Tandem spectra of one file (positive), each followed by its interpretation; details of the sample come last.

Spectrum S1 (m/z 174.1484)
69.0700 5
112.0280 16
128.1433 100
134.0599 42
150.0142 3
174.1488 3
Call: [M+H]+ of C9H19NO2; best candidate, uncertain: 2-Aminononanoic acid, CCCCCCCC(N)C(=O)O. Likely class: Carboxylic acids and derivatives. Estimated probability 0.68. Eluted at 216 s.
Assigned peaks: 69.0700: C5H9+; 128.1433: C8H18N+; 174.1488: C9H20NO2+ precursor
Structure candidates for C9H19NO2 [M+H]+, most likely first: 2-Aminononanoic acid, CCCCCCCC(N)C(=O)O, p=68%; 2-Amino-7-methyloctanoic acid, CC(C)CCCCC(N)C(=O)O, p=4%; other, p=28%

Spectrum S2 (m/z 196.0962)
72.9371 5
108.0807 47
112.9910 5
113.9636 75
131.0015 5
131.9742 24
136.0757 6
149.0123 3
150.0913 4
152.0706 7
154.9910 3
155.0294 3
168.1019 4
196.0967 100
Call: Best ion formula, uncertain: C10H14NO3+. This ion alone may not settle the call. Eluted at 218 s.

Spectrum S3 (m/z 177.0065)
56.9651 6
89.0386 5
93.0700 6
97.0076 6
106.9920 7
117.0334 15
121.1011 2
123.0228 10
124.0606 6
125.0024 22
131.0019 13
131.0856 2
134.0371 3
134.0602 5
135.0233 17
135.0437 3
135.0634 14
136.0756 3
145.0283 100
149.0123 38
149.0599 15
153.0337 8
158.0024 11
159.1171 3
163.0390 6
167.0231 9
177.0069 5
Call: Probably not a sample metabolite as such: calcium adduct ion, CaC5H8NO2Na+. Estimated probability 0.79. Eluted at 219 s.

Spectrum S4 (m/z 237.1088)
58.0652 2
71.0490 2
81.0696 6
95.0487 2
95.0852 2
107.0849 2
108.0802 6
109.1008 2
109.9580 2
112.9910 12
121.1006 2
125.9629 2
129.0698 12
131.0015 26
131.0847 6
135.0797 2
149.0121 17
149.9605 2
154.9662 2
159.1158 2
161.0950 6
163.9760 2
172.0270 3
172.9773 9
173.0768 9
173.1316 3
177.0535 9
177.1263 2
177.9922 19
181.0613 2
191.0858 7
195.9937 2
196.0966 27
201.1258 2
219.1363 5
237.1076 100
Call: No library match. Formula: undetermined. By mass alone: 121.1006 C9H13+, 109.1008 C8H13+, 108.0802 C7H10N+, 107.0849 C8H11+, 95.0852 C7H11+, 81.0696 C6H9+, 71.0490 C4H7O+, 58.0652 C3H8N+. Eluted at 220 s.

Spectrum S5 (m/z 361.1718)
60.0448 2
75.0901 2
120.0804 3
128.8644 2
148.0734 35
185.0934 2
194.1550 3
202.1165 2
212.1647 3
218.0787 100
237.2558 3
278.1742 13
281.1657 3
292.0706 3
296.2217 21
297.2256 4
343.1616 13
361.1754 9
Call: Best ion formula, uncertain: C17H26N2NaO5+. This ion alone may not settle the call. Estimated probability 0.54. Eluted at 220 s.
Assigned peaks: 148.0734: C7H11NNaO+; 218.0787: C10H13NNaO3+; 278.1742: C16H24NO3+; 343.1616: C17H24N2NaO4+; 361.1754: C17H26N2NaO5+ precursor

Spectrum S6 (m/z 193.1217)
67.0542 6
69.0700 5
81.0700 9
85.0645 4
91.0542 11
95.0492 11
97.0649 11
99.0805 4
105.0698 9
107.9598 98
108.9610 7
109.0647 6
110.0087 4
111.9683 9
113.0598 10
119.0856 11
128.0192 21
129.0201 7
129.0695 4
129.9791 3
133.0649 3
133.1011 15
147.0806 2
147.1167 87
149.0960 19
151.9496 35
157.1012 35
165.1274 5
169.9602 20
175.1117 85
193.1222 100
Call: The ion is C12H17O2+. Estimated probability 1.00. Eluted at 222 s.
Assigned peaks: 67.0542: C5H7+; 69.0700: C5H9+; 81.0700: C6H9+; 91.0542: C7H7+; 95.0492: C6H7O+; 97.0649: C6H9O+; 99.0805: C6H11O+; 105.0698: C8H9+; 109.0647: C7H9O+; 113.0598: C6H9O2+; 119.0856: C9H11+; 129.0695: C10H9+; 133.1011: C10H13+; 147.1167: C11H15+; 149.0960: C10H13O+; 157.1012: C12H13+; 165.1274: C11H17O+; 175.1117: C12H15O+; 193.1222: C12H17O2+ precursor

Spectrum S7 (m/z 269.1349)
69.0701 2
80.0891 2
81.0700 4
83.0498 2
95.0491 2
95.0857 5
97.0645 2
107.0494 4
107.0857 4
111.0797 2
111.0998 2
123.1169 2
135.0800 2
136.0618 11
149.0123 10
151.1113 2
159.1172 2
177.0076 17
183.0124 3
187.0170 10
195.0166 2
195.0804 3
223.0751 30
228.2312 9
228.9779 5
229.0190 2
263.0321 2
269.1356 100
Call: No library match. Formula: undetermined. By mass alone: 159.1172 C12H15+, 136.0618 C5H6N5+, 123.1169 C9H15+, 107.0857 C8H11+, 97.0645 C6H9O+, 95.0857 C7H11+, 81.0700 C6H9+, 69.0701 C5H9+. Possible markers: 136.0618 (protonated adenine). Eluted at 222 s.

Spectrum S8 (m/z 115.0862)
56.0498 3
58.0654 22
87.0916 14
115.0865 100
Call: [M+H]+ of C5H10N2O; best candidate, uncertain: 1,3-Dimethyl-2-imidazolidinone, CN1CCN(C)C1=O. Estimated probability 0.68. Eluted at 222 s.
Assigned peaks: 56.0498: C3H6N+; 58.0654: C3H8N+; 87.0916: C4H11N2+; 115.0865: C5H11N2O+ precursor
Structure candidates for C5H10N2O [M+H]+, most likely first: 1,3-Dimethyl-2-imidazolidinone, CN1CCN(C)C1=O, p=68%; 1-methylpiperazin-2-one, CN1CCNCC1=O, p=7%; other, p=25%

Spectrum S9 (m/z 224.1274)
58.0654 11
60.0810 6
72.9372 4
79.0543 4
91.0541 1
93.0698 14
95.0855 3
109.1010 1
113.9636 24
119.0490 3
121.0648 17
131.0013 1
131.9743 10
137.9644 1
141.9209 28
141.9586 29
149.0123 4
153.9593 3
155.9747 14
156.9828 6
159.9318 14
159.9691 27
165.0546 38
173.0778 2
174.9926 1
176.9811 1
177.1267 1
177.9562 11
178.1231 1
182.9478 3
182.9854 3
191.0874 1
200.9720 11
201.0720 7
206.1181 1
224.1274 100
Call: Best ion formula, uncertain: C12H18NO3+. This spectrum alone may not be enough to confirm it. Eluted at 223 s.

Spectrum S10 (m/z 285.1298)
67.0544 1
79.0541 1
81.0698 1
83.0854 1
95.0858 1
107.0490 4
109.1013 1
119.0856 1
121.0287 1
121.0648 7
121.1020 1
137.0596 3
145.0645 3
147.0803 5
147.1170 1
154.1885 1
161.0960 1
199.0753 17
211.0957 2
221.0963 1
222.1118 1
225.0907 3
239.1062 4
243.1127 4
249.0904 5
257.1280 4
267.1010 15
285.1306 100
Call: Probably not a sample metabolite as such: calcium adduct ion, CaC12H25N2OS+. Estimated probability 0.51. Eluted at 223 s.

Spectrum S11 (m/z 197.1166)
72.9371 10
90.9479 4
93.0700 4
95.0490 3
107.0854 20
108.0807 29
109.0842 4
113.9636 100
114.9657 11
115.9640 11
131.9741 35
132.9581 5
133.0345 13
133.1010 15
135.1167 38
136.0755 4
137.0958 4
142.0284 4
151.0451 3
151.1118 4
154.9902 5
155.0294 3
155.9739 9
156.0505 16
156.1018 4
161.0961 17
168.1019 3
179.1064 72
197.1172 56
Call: The ion is C11H17O3+. Eluted at 223 s.

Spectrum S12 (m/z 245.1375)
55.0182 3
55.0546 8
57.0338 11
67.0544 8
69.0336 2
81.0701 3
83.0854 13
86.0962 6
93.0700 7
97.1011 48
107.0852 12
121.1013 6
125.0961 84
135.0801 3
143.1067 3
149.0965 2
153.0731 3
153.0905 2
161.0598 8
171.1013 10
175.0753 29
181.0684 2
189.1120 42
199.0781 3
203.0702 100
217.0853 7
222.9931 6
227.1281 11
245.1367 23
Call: The ion is C12H21O5+. Estimated probability 1.00. Eluted at 223 s.
Assigned peaks: 55.0546: C4H7+; 57.0338: C3H5O+; 67.0544: C5H7+; 83.0854: C6H11+; 93.0700: C7H9+; 97.1011: C7H13+; 107.0852: C8H11+; 121.1013: C9H13+; 125.0961: C8H13O+; 161.0598: C10H9O2+; 171.1013: C9H15O3+; 175.0753: C11H11O2+; 189.1120: C9H17O4+; 227.1281: C12H19O4+; 245.1367: C12H21O5+ precursor

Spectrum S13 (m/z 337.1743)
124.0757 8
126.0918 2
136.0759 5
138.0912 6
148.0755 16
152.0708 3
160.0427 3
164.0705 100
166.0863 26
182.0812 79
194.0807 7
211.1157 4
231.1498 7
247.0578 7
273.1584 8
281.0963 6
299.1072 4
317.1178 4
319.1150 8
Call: Ion C17H25N2O5+, likely [M+H]+ of C17H24N2O5; structure open. Estimated probability 0.78. Eluted at 224 s.
Assigned peaks: 124.0757: C7H10NO+; 136.0759: C8H10NO+; 138.0912: C8H12NO+; 148.0755: C9H10NO+; 164.0705: C9H10NO2+; 166.0863: C9H12NO2+; 182.0812: C9H12NO3+; 194.0807: C10H12NO3+; 231.1498: C14H19N2O+

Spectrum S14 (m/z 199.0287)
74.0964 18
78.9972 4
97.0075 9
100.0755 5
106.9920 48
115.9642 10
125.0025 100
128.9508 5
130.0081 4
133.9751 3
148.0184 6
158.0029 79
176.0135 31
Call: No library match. Formula: undetermined. Eluted at 224 s.

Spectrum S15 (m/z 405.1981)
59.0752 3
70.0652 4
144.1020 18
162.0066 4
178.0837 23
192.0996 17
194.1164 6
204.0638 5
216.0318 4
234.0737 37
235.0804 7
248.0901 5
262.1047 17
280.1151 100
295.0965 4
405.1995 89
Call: Best ion formula, uncertain: C19H30N2NaO6+. This ion alone may not settle the call. Estimated probability 0.73. Eluted at 225 s.
Assigned peaks: 144.1020: C7H14NO2+; 178.0837: C8H13NNaO2+; 192.0996: C9H15NNaO2+; 204.0638: C9H11NNaO3+; 234.0737: C10H13NNaO4+; 248.0901: C11H15NNaO4+; 262.1047: C12H17NNaO4+; 280.1151: C12H19NNaO5+; 405.1995: C19H30N2NaO6+ precursor

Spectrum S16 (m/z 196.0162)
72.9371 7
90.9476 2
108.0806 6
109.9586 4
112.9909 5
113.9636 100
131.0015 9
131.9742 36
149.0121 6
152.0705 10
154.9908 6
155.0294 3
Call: Probably not a sample metabolite as such: iron adduct ion, FeC6H10N3O+. Estimated probability 0.86. Eluted at 228 s.

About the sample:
Species: Pan troglodytes
Mass spectrometer: Q Exactive
Preparation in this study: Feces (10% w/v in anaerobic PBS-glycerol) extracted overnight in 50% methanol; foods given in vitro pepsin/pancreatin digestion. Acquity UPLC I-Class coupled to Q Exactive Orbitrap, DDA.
Extract: 50% methanol
Method: LC-MS/MS, Q Exactive, DDA
Material: feces
Title: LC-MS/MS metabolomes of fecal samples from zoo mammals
Keywords: Feces
